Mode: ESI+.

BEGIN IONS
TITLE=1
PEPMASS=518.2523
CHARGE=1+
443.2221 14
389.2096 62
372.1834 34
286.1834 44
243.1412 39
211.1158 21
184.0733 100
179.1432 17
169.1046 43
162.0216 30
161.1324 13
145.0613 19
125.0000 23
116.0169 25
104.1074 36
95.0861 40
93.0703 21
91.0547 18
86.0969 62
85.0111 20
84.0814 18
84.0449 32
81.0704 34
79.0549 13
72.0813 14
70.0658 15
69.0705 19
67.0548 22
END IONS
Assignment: Ranked ion formulas (unconfirmed): C23H40N3O8S+ (96% of fragment height). Losses from the precursor: C2H5NO2 to 443.2221. Fragments with one fitting formula: 161.1324 C12H17+, 145.0613 C5H9N2O3+, 104.1074 C5H14NO+, 95.0861 C7H11+, 93.0703 C7H9+, 91.0547 C7H7+, 86.0969 C5H12N+, 84.0814 C5H10N+, 84.0449 C4H6NO+, 81.0704 C6H9+, 79.0549 C6H7+, 72.0813 C4H10N+, 70.0658 C4H8N+, 69.0705 C5H9+, 67.0548 C5H7+. Commonly read as 104.1074 (choline), 91.0547 (benzyl or tropylium), 84.0814 (lysine or pipecolate immonium), though other structures fit. It comes off at 2.6 min.

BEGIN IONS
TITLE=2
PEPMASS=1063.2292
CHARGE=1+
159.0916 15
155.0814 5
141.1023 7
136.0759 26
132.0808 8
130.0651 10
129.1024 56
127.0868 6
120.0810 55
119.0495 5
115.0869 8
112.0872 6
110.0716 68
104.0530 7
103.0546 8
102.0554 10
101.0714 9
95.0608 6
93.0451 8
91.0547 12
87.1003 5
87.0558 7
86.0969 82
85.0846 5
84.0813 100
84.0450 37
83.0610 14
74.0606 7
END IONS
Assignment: Fragments with one fitting formula: 159.0916 C10H11N2+, 136.0759 C8H10NO+, 132.0808 C9H10N+, 130.0651 C9H8N+, 129.1024 C6H13N2O+, 127.0868 C6H11N2O+, 120.0810 C8H10N+, 115.0869 C5H11N2O+, 112.0872 C5H10N3+, 110.0716 C5H8N3+, 103.0546 C8H7+, 102.0554 C4H8NO2+, 101.0714 C4H9N2O+, 95.0608 C5H7N2+, 93.0451 C5H5N2+, 91.0547 C7H7+, 87.0558 C3H7N2O+, 86.0969 C5H12N+, 84.0813 C5H10N+, 84.0450 C4H6NO+, 83.0610 C4H7N2+, 74.0606 C3H8NO+. Commonly read as 159.0916 (tryptophan immonium), 136.0759 (tyrosine immonium), 120.0810 (phenylalanine immonium), though other structures fit. It comes off at 2.6 min.

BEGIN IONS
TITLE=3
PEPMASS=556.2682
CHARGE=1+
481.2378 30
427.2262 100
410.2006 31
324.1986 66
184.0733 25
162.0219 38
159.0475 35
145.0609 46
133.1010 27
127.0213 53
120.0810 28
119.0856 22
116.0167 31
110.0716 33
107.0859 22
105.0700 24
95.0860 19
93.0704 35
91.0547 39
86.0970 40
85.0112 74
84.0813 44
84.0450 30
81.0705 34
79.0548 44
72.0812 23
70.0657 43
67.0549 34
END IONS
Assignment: Ranked ion formulas (unconfirmed): C26H42N3O8S+ (100% of fragment height). Losses from the precursor: C2H5NO2 to 481.2378, C5H7NO3 to 427.2262. Fragments with one fitting formula: 145.0609 C5H9N2O3+, 133.1010 C10H13+, 120.0810 C8H10N+, 119.0856 C9H11+, 110.0716 C5H8N3+, 107.0859 C8H11+, 105.0700 C8H9+, 95.0860 C7H11+, 93.0704 C7H9+, 91.0547 C7H7+, 86.0970 C5H12N+, 84.0813 C5H10N+, 84.0450 C4H6NO+, 81.0705 C6H9+, 79.0548 C6H7+, 72.0812 C4H10N+, 70.0657 C4H8N+, 67.0549 C5H7+. Commonly read as 120.0810 (phenylalanine immonium), 110.0716 (histidine immonium), 91.0547 (benzyl or tropylium), though other structures fit. It comes off at 2.7 min.

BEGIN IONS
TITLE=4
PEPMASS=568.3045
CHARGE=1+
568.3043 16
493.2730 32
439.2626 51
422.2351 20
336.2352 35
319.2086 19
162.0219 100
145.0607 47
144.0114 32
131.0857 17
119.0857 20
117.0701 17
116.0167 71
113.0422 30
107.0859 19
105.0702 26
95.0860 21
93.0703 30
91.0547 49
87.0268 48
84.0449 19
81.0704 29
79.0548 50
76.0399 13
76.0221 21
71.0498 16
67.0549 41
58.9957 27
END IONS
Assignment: Ranked ion formulas (unconfirmed): C28H46N3O7S+ (100% of fragment height). Losses from the precursor: C5H7NO3 to 439.2626. Fragments with one fitting formula: 145.0607 C5H9N2O3+, 131.0857 C10H11+, 119.0857 C9H11+, 117.0701 C9H9+, 107.0859 C8H11+, 105.0702 C8H9+, 95.0860 C7H11+, 93.0703 C7H9+, 91.0547 C7H7+, 84.0449 C4H6NO+, 81.0704 C6H9+, 79.0548 C6H7+, 76.0399 C2H6NO2+, 71.0498 C4H7O+, 67.0549 C5H7+. Commonly read as 91.0547 (benzyl or tropylium), 84.0449 (glutamate or glutamine fragment), though other structures fit. It comes off at 2.7 min.

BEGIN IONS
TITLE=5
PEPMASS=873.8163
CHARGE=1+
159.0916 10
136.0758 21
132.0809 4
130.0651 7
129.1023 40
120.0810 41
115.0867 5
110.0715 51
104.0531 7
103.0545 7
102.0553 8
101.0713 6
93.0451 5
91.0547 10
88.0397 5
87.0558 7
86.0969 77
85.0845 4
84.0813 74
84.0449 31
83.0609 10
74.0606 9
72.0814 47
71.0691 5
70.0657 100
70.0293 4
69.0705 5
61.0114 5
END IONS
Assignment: Fragments with one fitting formula: 159.0916 C10H11N2+, 130.0651 C9H8N+, 120.0810 C8H10N+, 115.0867 C5H11N2O+, 110.0715 C5H8N3+, 103.0545 C8H7+, 102.0553 C4H8NO2+, 101.0713 C4H9N2O+, 93.0451 C5H5N2+, 91.0547 C7H7+, 87.0558 C3H7N2O+, 86.0969 C5H12N+, 84.0813 C5H10N+, 84.0449 C4H6NO+, 83.0609 C4H7N2+, 74.0606 C3H8NO+, 72.0814 C4H10N+, 70.0657 C4H8N+, 69.0705 C5H9+. Commonly read as 120.0810 (phenylalanine immonium), 110.0715 (histidine immonium), 84.0813 (lysine or pipecolate immonium), though other structures fit. It comes off at 2.7 min.

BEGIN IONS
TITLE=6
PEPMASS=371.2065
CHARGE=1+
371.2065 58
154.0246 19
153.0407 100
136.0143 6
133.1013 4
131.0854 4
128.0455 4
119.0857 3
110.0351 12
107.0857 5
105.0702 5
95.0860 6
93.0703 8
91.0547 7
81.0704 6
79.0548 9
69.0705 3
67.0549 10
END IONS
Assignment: Ion formula probably C20H27N4O3+. Confidence 0.52. It comes off at 2.7 min.
Assigned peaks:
- m/z 67.0549 C5H7+
- m/z 79.0548 C6H7+
- m/z 81.0704 C6H9+
- m/z 91.0547 C7H7+
- m/z 93.0703 C7H9+
- m/z 95.0860 C7H11+
- m/z 105.0702 C8H9+
- m/z 107.0857 C8H11+
- m/z 110.0351 C4H4N3O+
- m/z 153.0407 C5H5N4O2+
- m/z 154.0246 C5H4N3O3+
- m/z 371.2065 precursor

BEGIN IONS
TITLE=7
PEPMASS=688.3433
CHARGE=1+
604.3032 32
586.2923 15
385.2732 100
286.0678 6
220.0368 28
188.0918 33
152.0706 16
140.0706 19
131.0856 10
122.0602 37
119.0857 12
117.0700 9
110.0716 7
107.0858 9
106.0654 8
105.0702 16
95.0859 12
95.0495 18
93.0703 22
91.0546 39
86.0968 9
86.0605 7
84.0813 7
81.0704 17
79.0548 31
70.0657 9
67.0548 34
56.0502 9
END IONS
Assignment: Tentatively CCC=CCC=CCC=CCC=CCC=CCC=CCCC(=O)OC(CO)COP(=O)(O)OCCNCC1(O)OCC(O)C(O)C1O or a related isomer (C33H54NO12P, [M+H]+). Confidence 0.51. It comes off at 2.8 min.
Structure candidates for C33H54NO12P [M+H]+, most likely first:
- CCC=CCC=CCC=CCC=CCC=CCC=CCCC(=O)OCC(O)COP(=O)(O)OCCNCC1(O)OCC(O)C(O)C1O (0.30)
- CCC=CCC=CCC=CCC=CCC=CCC=CCCC(=O)OC(CO)COP(=O)(O)OCCNCC1(O)OCC(O)C(O)C1O (0.29)
- something else (0.41)
Assigned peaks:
- m/z 56.0502 C3H6N+
- m/z 67.0548 C5H7+
- m/z 70.0657 C4H8N+
- m/z 79.0548 C6H7+
- m/z 81.0704 C6H9+
- m/z 84.0813 C5H10N+
- m/z 86.0605 C4H8NO+
- m/z 86.0968 C5H12N+
- m/z 91.0546 C7H7+
- m/z 93.0703 C7H9+
- m/z 95.0495 C6H7O+
- m/z 95.0859 C7H11+
- m/z 105.0702 C8H9+
- m/z 106.0654 C7H8N+
- m/z 107.0858 C8H11+
- m/z 117.0700 C9H9+
- m/z 119.0857 C9H11+
- m/z 122.0602 C7H8NO+
- m/z 131.0856 C10H11+
- m/z 140.0706 C7H10NO2+
- m/z 152.0706 C8H10NO2+
- m/z 188.0918 C8H14NO4+
- m/z 220.0368 C7H11NO5P+
- m/z 586.2923 C32H45NO7P+ (loss of CH10O5)
- m/z 604.3032 C32H47NO8P+ (loss of CH8O4)

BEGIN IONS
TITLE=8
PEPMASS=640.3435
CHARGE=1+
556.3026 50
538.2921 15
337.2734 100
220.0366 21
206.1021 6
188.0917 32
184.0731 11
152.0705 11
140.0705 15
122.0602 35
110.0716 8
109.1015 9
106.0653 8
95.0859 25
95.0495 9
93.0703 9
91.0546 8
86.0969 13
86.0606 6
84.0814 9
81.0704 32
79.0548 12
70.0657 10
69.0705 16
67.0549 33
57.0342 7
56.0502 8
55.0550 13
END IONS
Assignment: Likely formula C29H54NO12P ([M+H]+, ion C29H55NO12P+). Confidence 0.89. It comes off at 2.8 min.
Structure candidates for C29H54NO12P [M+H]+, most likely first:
- CCCCCC=CCC=CCCCCCCCC(=O)OCC(O)COP(=O)(O)OCCNCC1(O)OCC(O)C(O)C1O (0.39)
- CCCCCC=CCC=CCCCCCCCC(=O)OC(CO)COP(=O)(O)OCCNCC1(O)OCC(O)C(O)C1O (0.27)
- Hexosyl LPE 18:2, CCCCCC=CCC=CCCCCCCCC(=O)OC(CO)COP(=O)(O)OCCNC1OC(CO)C(O)C(O)C1O (0.06)
- something else (0.28)
Assigned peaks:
- m/z 55.0550 C4H7+
- m/z 56.0502 C3H6N+
- m/z 57.0342 C3H5O+
- m/z 67.0549 C5H7+
- m/z 69.0705 C5H9+
- m/z 70.0657 C4H8N+
- m/z 79.0548 C6H7+
- m/z 81.0704 C6H9+
- m/z 84.0814 C5H10N+
- m/z 86.0606 C4H8NO+
- m/z 86.0969 C5H12N+
- m/z 91.0546 C7H7+
- m/z 93.0703 C7H9+
- m/z 95.0495 C6H7O+
- m/z 95.0859 C7H11+
- m/z 106.0653 C7H8N+
- m/z 109.1015 C8H13+
- m/z 122.0602 C7H8NO+
- m/z 140.0705 C7H10NO2+
- m/z 152.0705 C8H10NO2+
- m/z 184.0731 C5H15NO4P+
- m/z 188.0917 C8H14NO4+
- m/z 206.1021 C8H16NO5+
- m/z 220.0366 C7H11NO5P+
- m/z 337.2734 C21H37O3+

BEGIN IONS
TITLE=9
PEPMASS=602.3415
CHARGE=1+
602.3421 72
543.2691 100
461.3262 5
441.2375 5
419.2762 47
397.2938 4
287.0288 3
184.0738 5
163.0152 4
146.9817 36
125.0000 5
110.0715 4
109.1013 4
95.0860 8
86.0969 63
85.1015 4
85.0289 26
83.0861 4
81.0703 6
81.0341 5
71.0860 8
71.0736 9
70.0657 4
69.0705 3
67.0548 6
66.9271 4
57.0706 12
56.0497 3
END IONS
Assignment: Tentatively the lipid PC 20:1;O (C28H54NO9P, [M+Na]+). Confidence 0.66. It comes off at 3.0 min.
Assigned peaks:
- m/z 57.0706 C4H9+
- m/z 67.0548 C5H7+
- m/z 71.0860 C5H11+
- m/z 81.0341 C5H5O+
- m/z 81.0703 C6H9+
- m/z 85.0289 C4H5O2+
- m/z 85.1015 C6H13+
- m/z 86.0969 C5H12N+
- m/z 95.0860 C7H11+
- m/z 146.9817 C2H5NaO4P+
- m/z 419.2762 C23H40NaO5+ (loss of C5H14NO4P)
- m/z 441.2375 C21H39NaO6P+ (loss of C7H15NO3)
- m/z 461.3262 C26H46NaO5+ (loss of C2H8NO4P)
- m/z 543.2691 C25H45NaO9P+ (loss of C3H9N)
- m/z 602.3421 precursor

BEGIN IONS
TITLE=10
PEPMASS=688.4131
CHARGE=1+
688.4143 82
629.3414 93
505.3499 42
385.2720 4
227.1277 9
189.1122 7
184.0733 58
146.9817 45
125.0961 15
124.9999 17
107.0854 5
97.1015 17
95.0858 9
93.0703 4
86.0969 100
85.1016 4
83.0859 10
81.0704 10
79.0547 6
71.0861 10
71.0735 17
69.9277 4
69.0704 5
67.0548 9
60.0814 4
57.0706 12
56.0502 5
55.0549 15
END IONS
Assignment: Probably PC 25:1;O2, C33H64NO10P, as [M+Na]+. Confidence 0.86. It comes off at 3.0 min.
Assigned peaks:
- m/z 55.0549 C4H7+
- m/z 56.0502 C3H6N+
- m/z 57.0706 C4H9+
- m/z 60.0814 C3H10N+
- m/z 67.0548 C5H7+
- m/z 69.0704 C5H9+
- m/z 71.0861 C5H11+
- m/z 79.0547 C6H7+
- m/z 81.0704 C6H9+
- m/z 83.0859 C6H11+
- m/z 85.1016 C6H13+
- m/z 86.0969 C5H12N+
- m/z 95.0858 C7H11+
- m/z 97.1015 C7H13+
- m/z 107.0854 C8H11+
- m/z 125.0961 C8H13O+
- m/z 146.9817 C2H5NaO4P+
- m/z 189.1122 C9H17O4+
- m/z 227.1277 C12H19O4+
- m/z 505.3499 C28H50NaO6+ (loss of C5H14NO4P)
- m/z 629.3414 C30H55NaO10P+ (loss of C3H9N)
- m/z 688.4143 precursor

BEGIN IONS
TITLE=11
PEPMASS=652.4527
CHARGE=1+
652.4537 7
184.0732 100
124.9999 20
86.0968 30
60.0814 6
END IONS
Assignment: Probably PC 25:0;O, C33H66NO9P, as [M+H]+. Confidence 0.79. It comes off at 3.0 min.
Assigned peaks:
- m/z 60.0814 C3H10N+
- m/z 86.0968 C5H12N+
- m/z 124.9999 C2H6O4P+
- m/z 184.0732 C5H15NO4P+
- m/z 652.4537 precursor

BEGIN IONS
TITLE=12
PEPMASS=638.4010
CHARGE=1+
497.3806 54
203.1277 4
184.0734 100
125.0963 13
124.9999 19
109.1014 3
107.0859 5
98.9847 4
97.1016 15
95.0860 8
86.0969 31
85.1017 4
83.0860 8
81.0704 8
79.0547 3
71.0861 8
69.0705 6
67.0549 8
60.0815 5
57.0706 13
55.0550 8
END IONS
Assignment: Fragments with one fitting formula: 125.0963 C8H13O+, 107.0859 C8H11+, 97.1016 C7H13+, 95.0860 C7H11+, 86.0969 C5H12N+, 83.0860 C6H11+, 81.0704 C6H9+, 71.0861 C5H11+, 69.0705 C5H9+, 67.0549 C5H7+, 60.0815 C3H10N+, 57.0706 C4H9+, 55.0550 C4H7+. It comes off at 3.1 min.

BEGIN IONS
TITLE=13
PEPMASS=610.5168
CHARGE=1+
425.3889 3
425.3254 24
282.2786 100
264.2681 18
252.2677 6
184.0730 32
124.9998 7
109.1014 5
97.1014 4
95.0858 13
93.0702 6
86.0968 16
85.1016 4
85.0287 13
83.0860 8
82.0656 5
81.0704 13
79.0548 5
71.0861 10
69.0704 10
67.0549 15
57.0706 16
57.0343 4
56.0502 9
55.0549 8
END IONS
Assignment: Fragments with one fitting formula: 109.1014 C8H13+, 95.0858 C7H11+, 93.0702 C7H9+, 86.0968 C5H12N+, 85.0287 C4H5O2+, 83.0860 C6H11+, 82.0656 C5H8N+, 81.0704 C6H9+, 79.0548 C6H7+, 71.0861 C5H11+, 69.0704 C5H9+, 67.0549 C5H7+, 57.0706 C4H9+, 56.0502 C3H6N+, 55.0549 C4H7+. It comes off at 3.6 min.

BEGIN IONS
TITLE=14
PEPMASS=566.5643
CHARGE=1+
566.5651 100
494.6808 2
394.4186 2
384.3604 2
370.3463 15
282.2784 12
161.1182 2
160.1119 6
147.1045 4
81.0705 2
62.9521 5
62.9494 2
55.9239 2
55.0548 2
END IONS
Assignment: Fragments with one fitting formula: 160.1119 C11H14N+, 81.0705 C6H9+, 55.0548 C4H7+. It comes off at 4.0 min.

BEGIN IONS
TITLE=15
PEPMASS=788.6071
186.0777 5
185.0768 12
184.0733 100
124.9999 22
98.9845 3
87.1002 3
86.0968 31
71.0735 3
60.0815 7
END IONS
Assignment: Ion formula probably C44H85NO8P+. The selected precursor is its M+2 isotope peak. Confidence 0.57. It comes off at 4.1 min.

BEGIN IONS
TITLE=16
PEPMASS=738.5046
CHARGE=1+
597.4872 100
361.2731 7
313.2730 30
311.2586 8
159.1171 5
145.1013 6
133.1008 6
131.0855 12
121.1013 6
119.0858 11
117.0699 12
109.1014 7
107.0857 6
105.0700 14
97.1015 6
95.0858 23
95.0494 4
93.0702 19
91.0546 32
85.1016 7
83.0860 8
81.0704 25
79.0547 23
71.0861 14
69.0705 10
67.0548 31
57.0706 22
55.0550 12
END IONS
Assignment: Probably PE 34:2, C39H74NO8P, as [M+Na]+. Another ion of the same compound would help confirm this. Confidence 0.87. It comes off at 4.1 min.
Assigned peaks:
- m/z 55.0550 C4H7+
- m/z 57.0706 C4H9+
- m/z 67.0548 C5H7+
- m/z 69.0705 C5H9+
- m/z 71.0861 C5H11+
- m/z 79.0547 C6H7+
- m/z 81.0704 C6H9+
- m/z 83.0860 C6H11+
- m/z 85.1016 C6H13+
- m/z 91.0546 C7H7+
- m/z 93.0702 C7H9+
- m/z 95.0494 C6H7O+
- m/z 95.0858 C7H11+
- m/z 97.1015 C7H13+
- m/z 105.0700 C8H9+
- m/z 107.0857 C8H11+
- m/z 109.1014 C8H13+
- m/z 117.0699 C9H9+
- m/z 119.0858 C9H11+
- m/z 121.1013 C9H13+
- m/z 131.0855 C10H11+
- m/z 133.1008 C10H13+
- m/z 145.1013 C11H13+
- m/z 159.1171 C12H15+
- m/z 311.2586 C19H35O3+
- m/z 313.2730 C19H37O3+

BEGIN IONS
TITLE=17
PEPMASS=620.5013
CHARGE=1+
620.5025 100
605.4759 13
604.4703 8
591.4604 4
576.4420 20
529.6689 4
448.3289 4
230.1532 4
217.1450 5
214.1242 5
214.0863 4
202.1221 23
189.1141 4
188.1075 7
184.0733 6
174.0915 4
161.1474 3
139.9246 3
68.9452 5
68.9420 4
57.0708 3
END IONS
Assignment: Ion formula probably C34H71NO6P+. A better scan would help confirm this. It comes off at 4.2 min.

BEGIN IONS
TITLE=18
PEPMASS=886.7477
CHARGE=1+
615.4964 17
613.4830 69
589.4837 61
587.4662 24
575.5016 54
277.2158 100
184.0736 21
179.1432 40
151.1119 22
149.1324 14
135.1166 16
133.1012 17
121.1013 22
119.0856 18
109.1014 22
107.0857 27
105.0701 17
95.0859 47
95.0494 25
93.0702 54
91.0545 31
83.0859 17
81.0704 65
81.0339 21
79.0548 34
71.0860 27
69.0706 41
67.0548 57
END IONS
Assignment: Ion formula probably C55H100NO7+. It comes off at 4.8 min.
Assigned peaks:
- m/z 67.0548 C5H7+
- m/z 69.0706 C5H9+
- m/z 71.0860 C5H11+
- m/z 79.0548 C6H7+
- m/z 81.0339 C5H5O+
- m/z 81.0704 C6H9+
- m/z 83.0859 C6H11+
- m/z 91.0545 C7H7+
- m/z 93.0702 C7H9+
- m/z 95.0494 C6H7O+
- m/z 95.0859 C7H11+
- m/z 105.0701 C8H9+
- m/z 107.0857 C8H11+
- m/z 109.1014 C8H13+
- m/z 119.0856 C9H11+
- m/z 121.1013 C9H13+
- m/z 133.1012 C10H13+
- m/z 135.1166 C10H15+
- m/z 149.1324 C11H17+
- m/z 151.1119 C10H15O+
- m/z 179.1432 C12H19O+
- m/z 184.0736 C9H12O4+•
- m/z 277.2158 C18H29O2+
- m/z 587.4662 C37H63O5+
- m/z 589.4837 C37H65O5+
- m/z 613.4830 C39H65O5+

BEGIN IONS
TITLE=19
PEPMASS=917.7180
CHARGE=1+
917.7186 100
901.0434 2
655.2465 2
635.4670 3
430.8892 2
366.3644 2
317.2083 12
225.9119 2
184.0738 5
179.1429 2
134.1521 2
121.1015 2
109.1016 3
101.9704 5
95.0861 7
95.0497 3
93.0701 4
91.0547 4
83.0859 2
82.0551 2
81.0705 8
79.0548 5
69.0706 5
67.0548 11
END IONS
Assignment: Fragments with one fitting formula: 121.1015 C9H13+, 109.1016 C8H13+, 95.0861 C7H11+, 95.0497 C6H7O+, 93.0701 C7H9+, 91.0547 C7H7+, 83.0859 C6H11+, 81.0705 C6H9+, 79.0548 C6H7+, 69.0706 C5H9+, 67.0548 C5H7+. Commonly read as 91.0547 (benzyl or tropylium), though other structures fit. It comes off at 4.9 min.

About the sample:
Organism or sample type: Golden Syrian hamster
MS platform: Q Exactive Plus
Preparation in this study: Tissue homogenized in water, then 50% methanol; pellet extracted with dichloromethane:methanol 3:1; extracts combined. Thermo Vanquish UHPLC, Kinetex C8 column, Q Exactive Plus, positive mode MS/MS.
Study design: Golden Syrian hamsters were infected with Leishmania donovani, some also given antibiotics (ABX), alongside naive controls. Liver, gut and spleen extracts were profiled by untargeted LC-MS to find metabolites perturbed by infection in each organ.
This injection: health: uninfected; material: liver; treatment: no antibiotics; method: C8 column, positive mode, Q Exactive Plus
Data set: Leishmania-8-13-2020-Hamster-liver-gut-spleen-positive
